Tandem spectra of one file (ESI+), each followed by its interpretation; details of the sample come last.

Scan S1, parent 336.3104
main peaks (>15%) | 57.0703 [C4H9+] / 71.0858 [C5H11+] / 85.1013 [C6H13+] / 89.0597 / 133.0859 / 151.0965 [C6H15O4+]
other peaks (<15%) | 69.0702 [C5H9+] / 80.9480 / 93.0701 / 95.0855 / 97.1015 / 107.0703 [C4H11O3+] / 109.1012 [C8H13+] / 119.0857 / 123.1171 / 137.0964 / 165.1267 / 319.2825
Annotation?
[M+NH4]+ of C18H38O4; probably Triethylene Glycol Monododecyl Ether, CCCCCCCCCCCCOCCOCCOCCO or a near isomer. Class: Organooxygen compounds. Eluted at 278 s.
Structure candidates for C18H38O4 [M+NH4]+, most likely first: Triethylene Glycol Monododecyl Ether, CCCCCCCCCCCCOCCOCCOCCO 0.78 | 2-[2-[2-(10-methylundecoxy)ethoxy]ethoxy]ethanol, CC(C)CCCCCCCCCOCCOCCOCCO 0.03 | something else 0.19

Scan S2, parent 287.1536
main peaks (>15%) | 180.0807 [C13H10N+] / 181.0885 [C13H11N+•] / 287.1538 [C20H19N2+ precursor]
other peaks (<15%) | 95.0854 / 117.0699 / 129.0699 / 131.0856 / 143.0854 / 145.1009 / 157.1012 / 171.1167 / 182.0919 / 195.0916 / 211.1482 / 213.1637 / 227.1795 / 237.1641 / 255.1742
What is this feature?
Likely formula C20H18N2 ([M+H]+, ion C20H19N2+). Eluted at 282 s.

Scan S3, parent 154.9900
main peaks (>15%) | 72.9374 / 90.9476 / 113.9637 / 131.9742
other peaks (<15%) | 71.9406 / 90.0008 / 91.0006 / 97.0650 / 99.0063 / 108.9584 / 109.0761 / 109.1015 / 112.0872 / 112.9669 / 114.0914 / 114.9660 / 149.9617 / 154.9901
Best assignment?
Likely inorganic or metal-containing ion. Eluted at 282 s.

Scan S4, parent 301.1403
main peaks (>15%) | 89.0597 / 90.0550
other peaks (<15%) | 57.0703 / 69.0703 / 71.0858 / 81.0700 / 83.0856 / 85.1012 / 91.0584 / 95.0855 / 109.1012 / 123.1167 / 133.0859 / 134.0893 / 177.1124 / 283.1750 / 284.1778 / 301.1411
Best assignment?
Ion formula probably C16H22NaO4+. A better scan would help confirm this. Some main peaks are unassigned, so the spectrum may be mixed. Eluted at 281 s.

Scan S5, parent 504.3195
main peaks (>15%) | 57.0703 [C4H9+] / 71.0858 [C5H11+] / 89.0597 [C4H9O2+] / 133.0859 / 407.3368 [C22H47O6+]
other peaks (<15%) | 73.0287 / 73.0651 / 85.1013 [C6H13+] / 87.0440 [C4H7O2+] / 90.0630 / 97.1011 / 107.0703 / 177.1120 [C8H17O4+] / 239.1490 [C10H23O6+] / 257.2478 / 408.3391 / 440.1541 / 447.3462
Annotation?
[M+NH4]+ of C22H46O9S; probably C12-alkyl-5-ethoxy-sulfate, CCCCCCCCCCCCOCCOCCOCCOCCOCCOS(=O)(=O)O or a near isomer. Eluted at 282 s.
Structure candidates for C22H46O9S [M+NH4]+, most likely first: C12-alkyl-5-ethoxy-sulfate, CCCCCCCCCCCCOCCOCCOCCOCCOCCOS(=O)(=O)O 0.72 | something else 0.28

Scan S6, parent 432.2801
main peaks (>15%) | 89.0597 [C4H9O2+] / 133.0859 / 177.1121 [C8H17O4+]
other peaks (<15%) | 73.0650 / 87.0441 [C4H7O2+] / 90.0630 / 107.0701 / 131.0705 / 134.0892 / 175.0965 / 221.1379 / 283.1741 / 327.2007 / 371.2272 / 415.2542 [C18H39O10+] / 416.2587
Annotation?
Likely Nonaethylene glycol, OCCOCCOCCOCCOCCOCCOCCOCCOCCO (C18H38O10, [M+NH4]+). Class: Organooxygen compounds. Eluted at 279 s.
Structure candidates for C18H38O10 [M+NH4]+, most likely first: Nonaethylene glycol, OCCOCCOCCOCCOCCOCCOCCOCCOCCO 0.88 | something else 0.12

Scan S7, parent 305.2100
main peaks (>15%) | 57.0340 [C3H5O+] / 81.0700 [C6H9+] / 85.0649 [C5H9O+] / 89.0597 / 91.0542 [C7H7+] / 105.0699 [C8H9+] / 109.0649 [C7H9O+] / 117.0698 [C9H9+] / 119.0855 [C9H11+] / 129.0699 [C10H9+] / 131.0856 [C10H11+] / 141.0699 [C11H9+] / 157.1013 [C12H13+] / 159.1170 [C12H15+] / 171.1171 [C13H15+] / 175.1116 [C12H15O+] / 183.1168 / 201.1275 [C14H17O+]
Annotation?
Tentatively the lipid FA 18:5;O methyl ester (C19H28O3, [M+H]+). Eluted at 281 s.

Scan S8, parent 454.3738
main peaks (>15%) | 57.0703 [C4H9+] / 71.0858 [C5H11+] / 85.1012 [C6H13+] / 89.0598 [C4H9O2+] / 133.0860 / 177.1126 [C8H17O4+] / 283.1748 [C12H27O7+]
other peaks (<15%) | 59.0497 [C3H7O+] / 69.0701 / 80.9479 / 97.1011 / 99.1170 / 109.1013 / 155.1798 / 195.1227 / 243.2318 [C15H31O2+] / 437.3460 [C23H49O7+] / 447.3492
Annotation?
Tentatively CCCCCCCCCCCOCCOCCOCCOCCOCCOCCO or a related isomer (C23H48O7, [M+NH4]+). Eluted at 280 s.
Structure candidates for C23H48O7 [M+NH4]+, most likely first: CCCCCCCCCCCOCCOCCOCCOCCOCCOCCO 0.67 | something else 0.33

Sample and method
Source given for the study: environmental samples
MS platform: Q Exactive
Preparation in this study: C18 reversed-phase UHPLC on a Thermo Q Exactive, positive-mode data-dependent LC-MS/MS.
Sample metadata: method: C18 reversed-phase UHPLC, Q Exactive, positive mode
Project: EMP 500 Metabolomics
Accession: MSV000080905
